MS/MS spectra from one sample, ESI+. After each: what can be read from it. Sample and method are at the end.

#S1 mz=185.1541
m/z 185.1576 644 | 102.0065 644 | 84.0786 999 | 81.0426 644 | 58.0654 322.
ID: Best ion formula, uncertain: C11H21O2+. Elutes at 379 s.

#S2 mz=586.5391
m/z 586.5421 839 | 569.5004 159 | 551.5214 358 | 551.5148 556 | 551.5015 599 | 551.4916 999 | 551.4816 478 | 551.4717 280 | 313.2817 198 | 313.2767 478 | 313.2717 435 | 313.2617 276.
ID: Best ion formula, uncertain: C35H72NO5+. Elutes at 827 s.

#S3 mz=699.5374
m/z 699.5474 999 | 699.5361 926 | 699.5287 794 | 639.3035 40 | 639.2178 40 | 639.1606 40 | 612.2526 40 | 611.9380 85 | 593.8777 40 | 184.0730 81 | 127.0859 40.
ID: Best ion formula, uncertain: C39H76N2O6P+. A better scan would help confirm this. Elutes at 399 s.

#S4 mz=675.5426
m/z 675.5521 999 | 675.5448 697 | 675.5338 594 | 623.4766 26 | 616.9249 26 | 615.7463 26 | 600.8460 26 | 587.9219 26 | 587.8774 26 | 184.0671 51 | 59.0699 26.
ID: C37H76N2O6P+; most likely C37H75N2O6P as [M+H]+. No structure assigned. Elutes at 438 s.

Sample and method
Species: Homo sapiens
Preparation in this study: Plasma lipid extraction; UPLC (ACQUITY H-Class) coupled to TripleTOF 5600 mass spectrometer.
Run details: material: plasma
Data set: Comparable plasma lipid changes in patients with high-grade cervical intraepithelial neoplasia and patients with cervical cancer
